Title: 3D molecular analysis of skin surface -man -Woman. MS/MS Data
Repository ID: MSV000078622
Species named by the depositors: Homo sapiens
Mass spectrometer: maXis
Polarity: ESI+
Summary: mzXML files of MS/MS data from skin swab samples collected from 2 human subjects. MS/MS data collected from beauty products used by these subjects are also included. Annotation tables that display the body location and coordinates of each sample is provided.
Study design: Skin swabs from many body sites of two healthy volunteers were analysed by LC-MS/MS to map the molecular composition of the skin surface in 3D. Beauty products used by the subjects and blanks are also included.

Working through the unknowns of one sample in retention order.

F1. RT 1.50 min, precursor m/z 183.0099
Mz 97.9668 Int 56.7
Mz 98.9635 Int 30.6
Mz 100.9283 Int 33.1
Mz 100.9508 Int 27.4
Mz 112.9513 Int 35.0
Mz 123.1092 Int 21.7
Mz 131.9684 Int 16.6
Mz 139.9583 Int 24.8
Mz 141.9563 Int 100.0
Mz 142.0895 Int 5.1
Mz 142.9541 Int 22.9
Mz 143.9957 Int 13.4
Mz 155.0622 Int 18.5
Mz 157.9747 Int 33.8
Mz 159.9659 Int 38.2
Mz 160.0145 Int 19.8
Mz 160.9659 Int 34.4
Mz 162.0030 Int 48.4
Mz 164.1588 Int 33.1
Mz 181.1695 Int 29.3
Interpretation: Likely inorganic or metal-containing ion. Confidence 0.65.

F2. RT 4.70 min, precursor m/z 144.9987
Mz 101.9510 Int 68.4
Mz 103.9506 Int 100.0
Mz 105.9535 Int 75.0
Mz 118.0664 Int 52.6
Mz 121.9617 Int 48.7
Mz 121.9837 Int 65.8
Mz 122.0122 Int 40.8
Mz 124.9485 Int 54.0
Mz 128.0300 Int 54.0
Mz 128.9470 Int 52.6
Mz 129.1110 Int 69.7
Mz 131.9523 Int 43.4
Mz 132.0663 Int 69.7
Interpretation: Likely inorganic or metal-containing ion. Confidence 0.65.

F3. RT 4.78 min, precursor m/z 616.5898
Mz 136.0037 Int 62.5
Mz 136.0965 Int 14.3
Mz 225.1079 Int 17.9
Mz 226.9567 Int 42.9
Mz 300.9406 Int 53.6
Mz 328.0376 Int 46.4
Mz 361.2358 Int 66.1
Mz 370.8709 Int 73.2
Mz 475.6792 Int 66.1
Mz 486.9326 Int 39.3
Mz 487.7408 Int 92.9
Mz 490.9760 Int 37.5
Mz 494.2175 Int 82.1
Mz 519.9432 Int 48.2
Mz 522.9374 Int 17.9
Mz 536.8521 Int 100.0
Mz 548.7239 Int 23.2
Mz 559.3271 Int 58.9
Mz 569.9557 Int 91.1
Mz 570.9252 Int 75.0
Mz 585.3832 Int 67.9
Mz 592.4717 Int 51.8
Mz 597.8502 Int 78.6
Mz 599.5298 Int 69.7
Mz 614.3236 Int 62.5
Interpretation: Likely inorganic or metal-containing ion. Confidence 0.65.

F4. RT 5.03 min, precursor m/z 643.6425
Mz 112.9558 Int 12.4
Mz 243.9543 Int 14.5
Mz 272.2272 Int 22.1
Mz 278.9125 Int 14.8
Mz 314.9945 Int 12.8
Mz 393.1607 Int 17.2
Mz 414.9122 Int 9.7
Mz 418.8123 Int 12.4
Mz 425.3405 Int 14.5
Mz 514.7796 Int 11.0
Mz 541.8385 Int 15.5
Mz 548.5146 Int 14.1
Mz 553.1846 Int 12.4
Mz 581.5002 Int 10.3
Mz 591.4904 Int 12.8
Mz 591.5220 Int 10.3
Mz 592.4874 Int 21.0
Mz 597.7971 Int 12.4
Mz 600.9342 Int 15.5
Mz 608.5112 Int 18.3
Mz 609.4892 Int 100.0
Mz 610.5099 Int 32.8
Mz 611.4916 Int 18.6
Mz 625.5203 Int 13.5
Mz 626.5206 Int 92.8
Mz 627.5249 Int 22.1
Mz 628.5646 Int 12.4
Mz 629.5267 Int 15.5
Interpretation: Likely inorganic or metal-containing ion. Confidence 0.65.

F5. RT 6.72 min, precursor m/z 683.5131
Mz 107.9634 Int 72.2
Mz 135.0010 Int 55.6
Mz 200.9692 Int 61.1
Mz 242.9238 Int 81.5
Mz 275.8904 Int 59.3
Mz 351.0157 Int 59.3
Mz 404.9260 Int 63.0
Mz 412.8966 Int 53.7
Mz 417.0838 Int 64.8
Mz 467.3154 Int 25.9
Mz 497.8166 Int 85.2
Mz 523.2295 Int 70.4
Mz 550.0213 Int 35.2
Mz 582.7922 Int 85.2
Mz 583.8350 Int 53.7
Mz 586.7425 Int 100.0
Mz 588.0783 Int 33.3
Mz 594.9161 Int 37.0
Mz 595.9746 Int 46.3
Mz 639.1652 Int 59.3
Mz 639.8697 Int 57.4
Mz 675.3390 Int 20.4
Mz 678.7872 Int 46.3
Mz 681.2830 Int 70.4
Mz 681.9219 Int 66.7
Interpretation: Likely inorganic or metal-containing ion. Confidence 0.65.

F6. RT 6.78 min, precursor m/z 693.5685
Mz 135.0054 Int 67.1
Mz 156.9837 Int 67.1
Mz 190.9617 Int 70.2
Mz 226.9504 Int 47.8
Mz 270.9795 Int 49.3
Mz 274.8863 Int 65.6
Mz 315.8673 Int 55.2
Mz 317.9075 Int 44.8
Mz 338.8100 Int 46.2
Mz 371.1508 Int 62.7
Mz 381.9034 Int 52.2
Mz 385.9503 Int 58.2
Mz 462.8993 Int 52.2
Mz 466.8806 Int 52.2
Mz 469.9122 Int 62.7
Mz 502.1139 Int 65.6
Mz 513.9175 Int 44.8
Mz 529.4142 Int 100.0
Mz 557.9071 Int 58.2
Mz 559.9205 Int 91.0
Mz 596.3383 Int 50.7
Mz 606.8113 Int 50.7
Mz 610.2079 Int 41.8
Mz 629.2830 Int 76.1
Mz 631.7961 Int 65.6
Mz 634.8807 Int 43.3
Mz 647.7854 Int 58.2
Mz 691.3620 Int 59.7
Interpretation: Likely inorganic or metal-containing ion. Confidence 0.65.

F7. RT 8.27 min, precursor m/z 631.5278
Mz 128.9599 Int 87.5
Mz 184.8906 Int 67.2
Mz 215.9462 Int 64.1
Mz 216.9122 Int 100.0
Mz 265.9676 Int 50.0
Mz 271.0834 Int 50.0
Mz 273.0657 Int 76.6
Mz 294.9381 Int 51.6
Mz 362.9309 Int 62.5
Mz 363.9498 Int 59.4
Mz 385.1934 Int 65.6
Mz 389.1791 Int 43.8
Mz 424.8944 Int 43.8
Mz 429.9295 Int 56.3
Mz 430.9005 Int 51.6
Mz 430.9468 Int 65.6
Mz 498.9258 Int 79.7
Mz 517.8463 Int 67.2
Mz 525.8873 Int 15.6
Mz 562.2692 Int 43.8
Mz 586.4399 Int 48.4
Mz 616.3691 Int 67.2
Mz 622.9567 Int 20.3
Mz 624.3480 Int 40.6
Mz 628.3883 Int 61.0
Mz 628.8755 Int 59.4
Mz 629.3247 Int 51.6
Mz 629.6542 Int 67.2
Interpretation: Likely inorganic or metal-containing ion. Confidence 0.65.

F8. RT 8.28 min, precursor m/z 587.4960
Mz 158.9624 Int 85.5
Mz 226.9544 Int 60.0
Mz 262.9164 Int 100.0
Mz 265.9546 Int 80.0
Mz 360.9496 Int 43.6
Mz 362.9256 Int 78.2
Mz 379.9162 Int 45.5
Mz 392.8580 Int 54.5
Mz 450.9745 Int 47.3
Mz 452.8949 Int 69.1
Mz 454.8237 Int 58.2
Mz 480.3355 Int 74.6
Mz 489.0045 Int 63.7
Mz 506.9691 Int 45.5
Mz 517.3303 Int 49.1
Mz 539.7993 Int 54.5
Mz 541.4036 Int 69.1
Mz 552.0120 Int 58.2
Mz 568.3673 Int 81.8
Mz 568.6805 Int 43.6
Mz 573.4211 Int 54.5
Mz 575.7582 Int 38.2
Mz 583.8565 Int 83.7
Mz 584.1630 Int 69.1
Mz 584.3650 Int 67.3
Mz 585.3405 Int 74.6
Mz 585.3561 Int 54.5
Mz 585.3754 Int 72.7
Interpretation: Tentative composition C36H68NaO4+. Another ion of the same compound would help confirm this.

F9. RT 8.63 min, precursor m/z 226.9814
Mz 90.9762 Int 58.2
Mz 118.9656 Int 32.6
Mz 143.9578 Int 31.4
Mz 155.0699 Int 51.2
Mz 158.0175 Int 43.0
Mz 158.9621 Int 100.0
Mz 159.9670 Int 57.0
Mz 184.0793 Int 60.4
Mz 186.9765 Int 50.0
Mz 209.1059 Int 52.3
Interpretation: Likely inorganic or metal-containing ion. Confidence 0.65.

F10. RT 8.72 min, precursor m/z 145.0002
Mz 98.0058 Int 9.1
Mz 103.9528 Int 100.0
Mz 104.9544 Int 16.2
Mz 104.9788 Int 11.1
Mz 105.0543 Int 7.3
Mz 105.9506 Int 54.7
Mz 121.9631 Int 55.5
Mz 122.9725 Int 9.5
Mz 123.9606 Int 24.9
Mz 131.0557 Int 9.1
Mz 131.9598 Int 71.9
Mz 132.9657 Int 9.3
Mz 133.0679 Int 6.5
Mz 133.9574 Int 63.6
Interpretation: Likely inorganic or metal-containing ion. Confidence 0.80.

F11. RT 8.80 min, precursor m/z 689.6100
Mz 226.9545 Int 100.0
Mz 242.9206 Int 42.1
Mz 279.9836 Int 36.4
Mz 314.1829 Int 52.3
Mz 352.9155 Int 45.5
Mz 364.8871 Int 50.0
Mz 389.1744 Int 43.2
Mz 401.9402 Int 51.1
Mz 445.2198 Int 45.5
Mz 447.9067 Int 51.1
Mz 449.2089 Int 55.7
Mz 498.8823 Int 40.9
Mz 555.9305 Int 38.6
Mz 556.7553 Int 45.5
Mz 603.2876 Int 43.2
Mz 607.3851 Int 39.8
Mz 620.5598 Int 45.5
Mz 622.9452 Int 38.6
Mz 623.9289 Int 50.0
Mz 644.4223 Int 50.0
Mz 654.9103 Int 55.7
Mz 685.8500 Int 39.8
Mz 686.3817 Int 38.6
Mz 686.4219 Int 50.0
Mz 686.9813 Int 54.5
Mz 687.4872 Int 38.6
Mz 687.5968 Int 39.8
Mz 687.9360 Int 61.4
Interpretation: Likely inorganic or metal-containing ion. Confidence 0.65.

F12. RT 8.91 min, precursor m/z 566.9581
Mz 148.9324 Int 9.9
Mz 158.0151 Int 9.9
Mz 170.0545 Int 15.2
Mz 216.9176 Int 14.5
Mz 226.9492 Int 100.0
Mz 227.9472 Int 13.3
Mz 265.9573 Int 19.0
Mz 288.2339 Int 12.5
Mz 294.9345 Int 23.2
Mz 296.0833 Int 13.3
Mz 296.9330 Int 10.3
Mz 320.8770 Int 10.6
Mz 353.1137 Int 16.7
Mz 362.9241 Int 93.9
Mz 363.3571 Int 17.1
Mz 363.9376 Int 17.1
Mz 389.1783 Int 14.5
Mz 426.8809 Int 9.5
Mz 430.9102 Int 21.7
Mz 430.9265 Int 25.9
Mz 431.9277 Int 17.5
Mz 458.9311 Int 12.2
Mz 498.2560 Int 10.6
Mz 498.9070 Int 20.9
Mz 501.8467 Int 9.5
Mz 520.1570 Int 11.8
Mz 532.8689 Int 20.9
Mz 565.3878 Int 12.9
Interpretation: Likely inorganic or metal-containing ion. Confidence 0.65.

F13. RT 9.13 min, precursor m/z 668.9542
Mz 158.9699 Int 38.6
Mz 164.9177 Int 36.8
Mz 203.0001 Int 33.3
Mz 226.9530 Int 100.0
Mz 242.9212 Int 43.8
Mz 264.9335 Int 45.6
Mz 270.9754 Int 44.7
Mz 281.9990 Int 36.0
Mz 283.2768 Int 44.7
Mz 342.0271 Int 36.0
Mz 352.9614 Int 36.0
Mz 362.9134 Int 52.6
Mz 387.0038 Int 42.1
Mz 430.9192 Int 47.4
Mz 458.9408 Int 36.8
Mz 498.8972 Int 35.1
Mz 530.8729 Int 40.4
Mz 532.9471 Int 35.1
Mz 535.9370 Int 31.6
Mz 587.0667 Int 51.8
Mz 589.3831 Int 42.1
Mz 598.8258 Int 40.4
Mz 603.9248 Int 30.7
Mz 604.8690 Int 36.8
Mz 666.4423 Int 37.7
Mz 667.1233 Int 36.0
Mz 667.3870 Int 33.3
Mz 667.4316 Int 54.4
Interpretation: Likely inorganic or metal-containing ion. Confidence 0.65.

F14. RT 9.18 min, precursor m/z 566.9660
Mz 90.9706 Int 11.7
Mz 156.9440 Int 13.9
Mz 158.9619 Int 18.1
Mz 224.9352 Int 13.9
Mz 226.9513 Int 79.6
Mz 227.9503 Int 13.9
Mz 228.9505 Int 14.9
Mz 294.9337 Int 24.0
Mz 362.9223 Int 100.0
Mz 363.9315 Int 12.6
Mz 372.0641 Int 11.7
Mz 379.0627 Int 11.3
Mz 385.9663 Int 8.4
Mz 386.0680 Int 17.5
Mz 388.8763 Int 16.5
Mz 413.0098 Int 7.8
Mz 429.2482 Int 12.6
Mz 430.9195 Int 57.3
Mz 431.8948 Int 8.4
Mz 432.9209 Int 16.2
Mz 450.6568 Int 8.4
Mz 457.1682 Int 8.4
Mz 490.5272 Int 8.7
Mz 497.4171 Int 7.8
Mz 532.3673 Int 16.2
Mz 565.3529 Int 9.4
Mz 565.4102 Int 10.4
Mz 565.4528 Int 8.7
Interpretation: Likely inorganic or metal-containing ion. Confidence 0.65.

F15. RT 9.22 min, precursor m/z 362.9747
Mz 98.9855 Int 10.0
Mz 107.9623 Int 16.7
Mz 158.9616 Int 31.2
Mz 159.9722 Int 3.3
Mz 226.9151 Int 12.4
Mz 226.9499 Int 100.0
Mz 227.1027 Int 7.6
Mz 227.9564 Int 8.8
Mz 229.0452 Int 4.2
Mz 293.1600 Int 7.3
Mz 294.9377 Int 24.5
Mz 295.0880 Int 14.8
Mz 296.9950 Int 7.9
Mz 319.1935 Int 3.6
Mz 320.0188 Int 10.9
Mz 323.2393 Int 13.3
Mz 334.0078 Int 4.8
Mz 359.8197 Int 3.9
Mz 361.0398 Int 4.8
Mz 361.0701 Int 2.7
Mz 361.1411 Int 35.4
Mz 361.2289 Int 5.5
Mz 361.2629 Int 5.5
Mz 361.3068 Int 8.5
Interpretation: Likely inorganic or metal-containing ion. A better scan would help confirm this. Confidence 0.78.

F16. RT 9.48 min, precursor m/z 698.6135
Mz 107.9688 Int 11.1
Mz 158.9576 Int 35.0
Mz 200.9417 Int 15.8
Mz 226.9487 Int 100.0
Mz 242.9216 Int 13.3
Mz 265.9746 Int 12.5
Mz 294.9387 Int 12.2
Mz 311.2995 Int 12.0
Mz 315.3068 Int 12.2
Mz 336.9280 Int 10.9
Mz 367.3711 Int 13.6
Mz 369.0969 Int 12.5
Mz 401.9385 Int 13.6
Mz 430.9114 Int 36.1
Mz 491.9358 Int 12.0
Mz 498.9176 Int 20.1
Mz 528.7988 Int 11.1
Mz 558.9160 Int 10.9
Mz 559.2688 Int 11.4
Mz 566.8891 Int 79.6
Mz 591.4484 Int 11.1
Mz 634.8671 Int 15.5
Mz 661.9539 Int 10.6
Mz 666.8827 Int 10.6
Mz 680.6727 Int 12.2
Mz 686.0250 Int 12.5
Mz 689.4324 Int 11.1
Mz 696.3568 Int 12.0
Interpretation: Likely inorganic or metal-containing ion. Confidence 0.65.

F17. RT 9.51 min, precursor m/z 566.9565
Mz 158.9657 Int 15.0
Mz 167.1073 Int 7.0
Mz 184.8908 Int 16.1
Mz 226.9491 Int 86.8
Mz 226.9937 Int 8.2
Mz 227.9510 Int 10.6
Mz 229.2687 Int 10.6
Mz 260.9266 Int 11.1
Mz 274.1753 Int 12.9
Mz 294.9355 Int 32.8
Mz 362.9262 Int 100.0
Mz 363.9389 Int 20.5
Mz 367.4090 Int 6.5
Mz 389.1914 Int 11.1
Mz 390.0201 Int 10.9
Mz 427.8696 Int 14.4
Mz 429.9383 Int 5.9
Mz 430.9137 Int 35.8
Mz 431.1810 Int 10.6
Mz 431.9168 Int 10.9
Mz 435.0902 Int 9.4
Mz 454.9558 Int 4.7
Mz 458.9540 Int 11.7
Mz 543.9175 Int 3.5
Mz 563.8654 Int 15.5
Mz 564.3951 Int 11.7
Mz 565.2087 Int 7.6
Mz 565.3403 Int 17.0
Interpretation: Likely inorganic or metal-containing ion. Confidence 0.65.

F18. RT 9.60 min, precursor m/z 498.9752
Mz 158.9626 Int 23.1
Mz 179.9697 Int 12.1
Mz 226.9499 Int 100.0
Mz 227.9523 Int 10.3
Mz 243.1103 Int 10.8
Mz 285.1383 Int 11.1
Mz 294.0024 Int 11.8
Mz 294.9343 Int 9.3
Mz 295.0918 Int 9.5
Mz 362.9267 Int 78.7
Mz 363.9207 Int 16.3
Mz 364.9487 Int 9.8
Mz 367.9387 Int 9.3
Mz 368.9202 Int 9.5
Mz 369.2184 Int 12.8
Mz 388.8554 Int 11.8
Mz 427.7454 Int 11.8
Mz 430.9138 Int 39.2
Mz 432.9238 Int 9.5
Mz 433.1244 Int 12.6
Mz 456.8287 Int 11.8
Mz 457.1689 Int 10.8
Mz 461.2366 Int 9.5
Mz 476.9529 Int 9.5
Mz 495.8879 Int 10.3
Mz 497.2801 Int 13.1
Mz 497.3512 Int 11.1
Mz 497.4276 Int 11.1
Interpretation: Likely inorganic or metal-containing ion. Confidence 0.65.

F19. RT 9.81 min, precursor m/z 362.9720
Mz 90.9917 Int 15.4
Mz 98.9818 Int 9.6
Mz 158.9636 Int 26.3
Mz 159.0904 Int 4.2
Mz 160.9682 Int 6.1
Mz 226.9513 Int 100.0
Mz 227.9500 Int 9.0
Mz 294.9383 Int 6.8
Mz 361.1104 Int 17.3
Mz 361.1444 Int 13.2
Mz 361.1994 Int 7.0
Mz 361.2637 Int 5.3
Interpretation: Likely inorganic or metal-containing ion. Confidence 0.80.
